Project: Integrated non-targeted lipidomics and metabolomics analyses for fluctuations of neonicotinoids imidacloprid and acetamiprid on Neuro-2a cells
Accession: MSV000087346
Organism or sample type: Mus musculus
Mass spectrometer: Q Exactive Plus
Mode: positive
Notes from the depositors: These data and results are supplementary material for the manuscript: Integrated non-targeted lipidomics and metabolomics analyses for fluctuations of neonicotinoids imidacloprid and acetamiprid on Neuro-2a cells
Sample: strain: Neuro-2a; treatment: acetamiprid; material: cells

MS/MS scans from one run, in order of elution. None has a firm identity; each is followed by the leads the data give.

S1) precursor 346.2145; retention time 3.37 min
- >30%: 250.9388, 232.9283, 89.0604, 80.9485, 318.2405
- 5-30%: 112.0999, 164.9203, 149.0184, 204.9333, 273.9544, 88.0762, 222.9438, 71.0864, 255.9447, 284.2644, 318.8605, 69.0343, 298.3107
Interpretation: Best ion formula, uncertain: C19H33KNO2+. This ion alone may not settle the call. Some main peaks are unassigned, so the spectrum may be mixed.

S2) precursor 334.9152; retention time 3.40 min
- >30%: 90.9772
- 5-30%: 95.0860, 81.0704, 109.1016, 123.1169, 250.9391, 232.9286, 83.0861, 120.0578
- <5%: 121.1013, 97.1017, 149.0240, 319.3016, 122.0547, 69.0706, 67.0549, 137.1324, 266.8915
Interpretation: By mass alone: 109.1016 C8H13+, 95.0860 C7H11+, 83.0861 C6H11+, 81.0704 C6H9+.

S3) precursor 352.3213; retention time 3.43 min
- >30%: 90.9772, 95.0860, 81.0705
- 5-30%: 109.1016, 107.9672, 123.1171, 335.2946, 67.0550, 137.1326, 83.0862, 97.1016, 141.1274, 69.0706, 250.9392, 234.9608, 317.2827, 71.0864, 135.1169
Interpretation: Composition C22H42NO2+; not identified further. (p = 0.99).
Peak formulas, by exact mass: 67.0550 = C5H7+; 69.0706 = C5H9+; 71.0864 = C5H11+; 81.0705 = C6H9+; 83.0862 = C6H11+; 95.0860 = C7H11+; 97.1016 = C7H13+; 109.1016 = C8H13+; 135.1169 = C10H15+; 137.1326 = C10H17+; 141.1274 = C9H17O+; 335.2946 = C22H39O2+

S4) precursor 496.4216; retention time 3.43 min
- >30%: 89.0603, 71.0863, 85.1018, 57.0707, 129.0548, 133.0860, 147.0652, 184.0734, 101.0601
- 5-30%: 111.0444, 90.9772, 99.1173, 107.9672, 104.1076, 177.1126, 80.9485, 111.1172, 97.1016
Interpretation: By mass alone: 133.0860 C6H13O3+, 129.0548 C6H9O3+, 111.1172 C8H15+, 111.0444 C6H7O2+, 104.1076 C5H14NO+, 101.0601 C5H9O2+, 99.1173 C7H15+, 97.1016 C7H13+, 89.0603 C4H9O2+, 85.1018 C6H13+, 71.0863 C5H11+. Often a marker: 133.0860 (polyethylene glycol unit), 89.0603 (polyethylene glycol unit); isomers are possible.

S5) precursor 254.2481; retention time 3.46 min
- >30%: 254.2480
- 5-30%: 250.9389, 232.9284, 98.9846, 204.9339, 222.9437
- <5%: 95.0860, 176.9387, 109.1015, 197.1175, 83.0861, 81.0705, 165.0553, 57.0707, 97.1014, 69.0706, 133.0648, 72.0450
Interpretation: Best ion formula, uncertain: C16H32NO+. Possibly formed in the source.

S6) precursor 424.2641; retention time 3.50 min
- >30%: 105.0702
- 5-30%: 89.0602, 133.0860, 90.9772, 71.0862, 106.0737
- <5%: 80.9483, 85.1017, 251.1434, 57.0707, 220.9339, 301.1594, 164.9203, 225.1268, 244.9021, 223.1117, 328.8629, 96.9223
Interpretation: By mass alone: 133.0860 C6H13O3+, 105.0702 C8H9+, 89.0602 C4H9O2+, 71.0862 C5H11+. Often a marker: 89.0602 (polyethylene glycol unit); isomers are possible.

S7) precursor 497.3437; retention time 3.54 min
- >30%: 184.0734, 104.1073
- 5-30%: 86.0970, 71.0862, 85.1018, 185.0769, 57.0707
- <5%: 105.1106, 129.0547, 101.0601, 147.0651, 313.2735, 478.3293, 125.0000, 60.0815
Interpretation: Composition C24H51NO7P+; not identified further. Likely class: Glycerophospholipids. What was isolated is the M+1 isotope of that ion. (p = 0.97)

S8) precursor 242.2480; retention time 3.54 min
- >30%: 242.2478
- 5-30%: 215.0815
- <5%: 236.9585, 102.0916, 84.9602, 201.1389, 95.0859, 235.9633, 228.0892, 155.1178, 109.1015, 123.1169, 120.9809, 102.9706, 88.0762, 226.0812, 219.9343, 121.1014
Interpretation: By mass alone: 102.0916 C5H12NO+, 88.0762 C4H10NO+.
